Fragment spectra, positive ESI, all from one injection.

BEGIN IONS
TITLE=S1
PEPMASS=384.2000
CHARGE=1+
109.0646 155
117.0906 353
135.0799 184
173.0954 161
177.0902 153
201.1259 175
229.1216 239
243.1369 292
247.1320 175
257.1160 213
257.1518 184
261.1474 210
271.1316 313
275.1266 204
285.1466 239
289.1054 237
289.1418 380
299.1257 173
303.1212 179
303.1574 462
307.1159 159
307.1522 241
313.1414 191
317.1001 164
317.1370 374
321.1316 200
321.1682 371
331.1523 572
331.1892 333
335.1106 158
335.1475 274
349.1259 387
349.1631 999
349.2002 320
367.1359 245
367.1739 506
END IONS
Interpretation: Fragments with one fitting formula: 135.0799 C9H11O+, 117.0906 C6H13O2+, 109.0646 C7H9O+. Retention 6.1 min.

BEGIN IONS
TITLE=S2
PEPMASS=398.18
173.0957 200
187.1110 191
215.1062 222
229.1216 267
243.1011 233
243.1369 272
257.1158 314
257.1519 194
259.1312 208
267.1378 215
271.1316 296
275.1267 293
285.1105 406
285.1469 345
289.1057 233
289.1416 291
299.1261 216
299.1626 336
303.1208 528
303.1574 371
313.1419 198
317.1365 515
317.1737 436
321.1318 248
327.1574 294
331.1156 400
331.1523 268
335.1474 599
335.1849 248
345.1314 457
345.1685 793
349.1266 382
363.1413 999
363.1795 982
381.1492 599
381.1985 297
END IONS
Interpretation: No confident match or formula. Retention 5.9 min.

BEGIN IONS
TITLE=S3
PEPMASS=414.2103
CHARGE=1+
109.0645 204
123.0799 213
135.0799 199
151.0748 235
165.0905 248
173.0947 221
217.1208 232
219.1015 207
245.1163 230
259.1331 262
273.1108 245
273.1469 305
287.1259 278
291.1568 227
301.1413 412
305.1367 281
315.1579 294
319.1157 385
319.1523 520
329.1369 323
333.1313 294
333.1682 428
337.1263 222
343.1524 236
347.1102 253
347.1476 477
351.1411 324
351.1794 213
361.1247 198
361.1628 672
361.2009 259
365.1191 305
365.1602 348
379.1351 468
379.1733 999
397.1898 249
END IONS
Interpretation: Fragments with one fitting formula: 165.0905 C10H13O2+, 151.0748 C9H11O2+, 135.0799 C9H11O+, 123.0799 C8H11O+, 109.0645 C7H9O+. Retention 6.1 min.

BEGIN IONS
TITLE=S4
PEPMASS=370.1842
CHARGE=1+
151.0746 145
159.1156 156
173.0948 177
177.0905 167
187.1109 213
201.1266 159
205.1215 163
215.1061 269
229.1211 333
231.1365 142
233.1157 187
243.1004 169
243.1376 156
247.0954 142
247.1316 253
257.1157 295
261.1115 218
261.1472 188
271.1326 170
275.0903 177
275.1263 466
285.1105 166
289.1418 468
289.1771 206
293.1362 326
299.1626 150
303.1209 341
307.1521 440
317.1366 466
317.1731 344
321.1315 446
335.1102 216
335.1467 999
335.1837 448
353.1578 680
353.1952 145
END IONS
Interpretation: Fragments with one fitting formula: 159.1156 C12H15+. Retention 6.1 min.

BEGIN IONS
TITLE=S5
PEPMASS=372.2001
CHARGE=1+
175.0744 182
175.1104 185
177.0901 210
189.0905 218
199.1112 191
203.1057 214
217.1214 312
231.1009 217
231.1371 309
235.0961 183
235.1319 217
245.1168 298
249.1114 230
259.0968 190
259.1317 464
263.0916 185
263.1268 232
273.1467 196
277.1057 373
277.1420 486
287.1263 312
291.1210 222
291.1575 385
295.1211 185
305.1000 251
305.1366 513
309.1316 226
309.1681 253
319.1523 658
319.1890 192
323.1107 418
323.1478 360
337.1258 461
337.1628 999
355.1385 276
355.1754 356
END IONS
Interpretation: No confident match or formula. Retention 6.2 min.

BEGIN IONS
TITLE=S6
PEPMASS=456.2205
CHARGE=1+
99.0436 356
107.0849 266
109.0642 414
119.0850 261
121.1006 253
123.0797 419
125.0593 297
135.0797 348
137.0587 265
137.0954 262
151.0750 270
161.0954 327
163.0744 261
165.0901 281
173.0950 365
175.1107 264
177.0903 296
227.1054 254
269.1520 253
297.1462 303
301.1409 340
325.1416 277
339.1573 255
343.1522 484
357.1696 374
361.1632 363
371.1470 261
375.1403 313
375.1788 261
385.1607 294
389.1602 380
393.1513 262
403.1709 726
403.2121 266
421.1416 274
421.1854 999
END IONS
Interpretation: Fragments with one fitting formula: 151.0750 C9H11O2+, 137.0954 C9H13O+, 135.0797 C9H11O+, 125.0593 C7H9O2+, 123.0797 C8H11O+, 121.1006 C9H13+, 119.0850 C9H11+, 109.0642 C7H9O+, 107.0849 C8H11+, 99.0436 C5H7O2+. Retention 6.0 min.

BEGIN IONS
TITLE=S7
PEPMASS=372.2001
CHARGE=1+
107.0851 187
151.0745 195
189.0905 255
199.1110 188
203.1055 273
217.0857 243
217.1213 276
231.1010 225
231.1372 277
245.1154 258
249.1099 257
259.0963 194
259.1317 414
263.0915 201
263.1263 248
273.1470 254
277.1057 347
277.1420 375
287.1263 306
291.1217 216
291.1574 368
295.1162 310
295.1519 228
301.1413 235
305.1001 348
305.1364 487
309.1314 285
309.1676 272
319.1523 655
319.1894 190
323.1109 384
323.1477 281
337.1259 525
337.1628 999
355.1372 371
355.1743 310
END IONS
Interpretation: Fragments with one fitting formula: 107.0851 C8H11+. Retention 6.1 min.

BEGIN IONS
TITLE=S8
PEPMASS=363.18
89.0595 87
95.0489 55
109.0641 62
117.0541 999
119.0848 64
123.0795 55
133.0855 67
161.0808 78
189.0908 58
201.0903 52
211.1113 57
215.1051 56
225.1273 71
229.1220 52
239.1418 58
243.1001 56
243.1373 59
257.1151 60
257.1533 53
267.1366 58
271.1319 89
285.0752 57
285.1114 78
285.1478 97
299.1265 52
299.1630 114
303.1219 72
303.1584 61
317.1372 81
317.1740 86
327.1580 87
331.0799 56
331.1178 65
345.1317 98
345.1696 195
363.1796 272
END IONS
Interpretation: Fragments with one fitting formula: 133.0855 C6H13O3+, 123.0795 C8H11O+, 119.0848 C9H11+, 117.0541 C5H9O3+, 109.0641 C7H9O+, 95.0489 C6H7O+, 89.0595 C4H9O2+. Retention 6.1 min.

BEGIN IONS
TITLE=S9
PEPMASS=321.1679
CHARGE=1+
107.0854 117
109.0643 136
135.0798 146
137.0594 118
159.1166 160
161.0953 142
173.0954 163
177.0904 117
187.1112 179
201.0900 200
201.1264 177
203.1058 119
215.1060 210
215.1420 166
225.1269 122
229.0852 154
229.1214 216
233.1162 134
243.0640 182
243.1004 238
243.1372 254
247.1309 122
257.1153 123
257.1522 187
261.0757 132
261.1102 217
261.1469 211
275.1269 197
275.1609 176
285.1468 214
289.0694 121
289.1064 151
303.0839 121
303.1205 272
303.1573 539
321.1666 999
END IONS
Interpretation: Fragments with one fitting formula: 159.1166 C12H15+, 137.0594 C8H9O2+, 135.0798 C9H11O+, 109.0643 C7H9O+, 107.0854 C8H11+. Retention 6.1 min.

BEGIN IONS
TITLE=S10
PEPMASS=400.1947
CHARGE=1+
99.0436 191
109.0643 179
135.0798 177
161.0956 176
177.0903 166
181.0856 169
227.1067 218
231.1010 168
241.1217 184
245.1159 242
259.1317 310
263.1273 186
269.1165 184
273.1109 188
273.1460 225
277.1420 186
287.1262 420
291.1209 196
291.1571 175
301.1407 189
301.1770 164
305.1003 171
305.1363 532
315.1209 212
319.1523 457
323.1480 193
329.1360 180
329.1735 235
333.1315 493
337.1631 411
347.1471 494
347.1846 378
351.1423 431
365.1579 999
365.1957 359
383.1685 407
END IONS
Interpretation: Fragments with one fitting formula: 135.0798 C9H11O+, 109.0643 C7H9O+, 99.0436 C5H7O2+. Retention 6.1 min.

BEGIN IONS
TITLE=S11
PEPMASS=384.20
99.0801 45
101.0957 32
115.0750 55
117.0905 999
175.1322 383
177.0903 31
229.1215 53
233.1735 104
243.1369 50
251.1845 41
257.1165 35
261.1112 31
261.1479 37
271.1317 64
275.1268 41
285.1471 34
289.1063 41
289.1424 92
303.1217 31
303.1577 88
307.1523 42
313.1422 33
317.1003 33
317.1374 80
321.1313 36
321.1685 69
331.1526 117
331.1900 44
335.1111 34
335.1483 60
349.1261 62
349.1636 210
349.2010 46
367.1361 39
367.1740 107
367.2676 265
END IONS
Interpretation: Fragments with one fitting formula: 117.0905 C6H13O2+, 115.0750 C6H11O2+. Retention 6.2 min.

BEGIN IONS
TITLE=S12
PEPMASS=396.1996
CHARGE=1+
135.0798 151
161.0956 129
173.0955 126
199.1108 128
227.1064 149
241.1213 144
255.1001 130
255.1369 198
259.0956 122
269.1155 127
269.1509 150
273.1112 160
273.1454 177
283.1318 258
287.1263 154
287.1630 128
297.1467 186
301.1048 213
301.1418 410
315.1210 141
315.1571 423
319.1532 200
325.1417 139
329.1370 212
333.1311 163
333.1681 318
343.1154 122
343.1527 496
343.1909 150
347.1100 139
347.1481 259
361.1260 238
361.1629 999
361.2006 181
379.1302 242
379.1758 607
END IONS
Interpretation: Fragments with one fitting formula: 135.0798 C9H11O+. Retention 6.1 min.

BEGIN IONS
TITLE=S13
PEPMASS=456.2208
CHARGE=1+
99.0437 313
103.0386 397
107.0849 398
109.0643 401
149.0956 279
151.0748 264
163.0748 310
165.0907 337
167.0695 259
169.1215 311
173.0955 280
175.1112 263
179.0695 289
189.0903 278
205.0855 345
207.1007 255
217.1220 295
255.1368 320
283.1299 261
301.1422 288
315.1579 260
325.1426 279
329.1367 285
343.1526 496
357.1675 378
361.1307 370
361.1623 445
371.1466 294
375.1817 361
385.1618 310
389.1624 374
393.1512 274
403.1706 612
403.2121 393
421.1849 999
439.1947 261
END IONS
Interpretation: Fragments with one fitting formula: 169.1215 C10H17O2+, 165.0907 C10H13O2+, 151.0748 C9H11O2+, 149.0956 C10H13O+, 109.0643 C7H9O+, 107.0849 C8H11+, 103.0386 C4H7O3+, 99.0437 C5H7O2+. Retention 6.1 min.

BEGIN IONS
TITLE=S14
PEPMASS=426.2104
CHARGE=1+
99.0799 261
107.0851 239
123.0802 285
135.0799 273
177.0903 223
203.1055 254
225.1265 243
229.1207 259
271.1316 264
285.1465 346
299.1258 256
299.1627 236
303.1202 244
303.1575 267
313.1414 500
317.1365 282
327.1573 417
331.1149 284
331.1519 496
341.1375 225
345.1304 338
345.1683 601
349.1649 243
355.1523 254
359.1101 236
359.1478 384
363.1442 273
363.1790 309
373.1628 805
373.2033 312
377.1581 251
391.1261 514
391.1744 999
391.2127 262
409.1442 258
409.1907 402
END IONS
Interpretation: Fragments with one fitting formula: 135.0799 C9H11O+, 123.0802 C8H11O+, 107.0851 C8H11+, 99.0799 C6H11O+. Retention 6.0 min.

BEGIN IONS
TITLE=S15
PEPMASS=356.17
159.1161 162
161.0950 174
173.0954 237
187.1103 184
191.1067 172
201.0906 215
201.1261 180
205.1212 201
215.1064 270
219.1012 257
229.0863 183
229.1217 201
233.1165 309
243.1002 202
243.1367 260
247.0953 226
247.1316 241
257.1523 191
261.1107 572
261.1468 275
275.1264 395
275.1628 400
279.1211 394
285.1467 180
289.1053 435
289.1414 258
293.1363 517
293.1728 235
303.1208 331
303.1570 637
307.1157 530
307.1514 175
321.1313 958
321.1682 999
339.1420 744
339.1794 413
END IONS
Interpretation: Fragments with one fitting formula: 159.1161 C12H15+. Retention 6.1 min.

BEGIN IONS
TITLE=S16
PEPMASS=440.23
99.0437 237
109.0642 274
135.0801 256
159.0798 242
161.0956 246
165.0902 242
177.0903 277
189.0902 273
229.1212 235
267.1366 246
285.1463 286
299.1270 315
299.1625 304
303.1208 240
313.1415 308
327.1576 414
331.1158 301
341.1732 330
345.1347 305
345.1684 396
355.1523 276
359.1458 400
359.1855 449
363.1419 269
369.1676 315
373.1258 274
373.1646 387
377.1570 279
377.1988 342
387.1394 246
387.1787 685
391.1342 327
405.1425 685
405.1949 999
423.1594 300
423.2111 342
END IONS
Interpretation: Fragments with one fitting formula: 135.0801 C9H11O+, 109.0642 C7H9O+, 99.0437 C5H7O2+. Retention 6.1 min.

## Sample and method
Source given for the study: environmental samples
Instrument: Q Exactive
Material: soil dissolved organic matter
Extract: solid phase extraction (PPL), methanol
Method: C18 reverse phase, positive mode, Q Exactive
Dataset: Soil DOM
MassIVE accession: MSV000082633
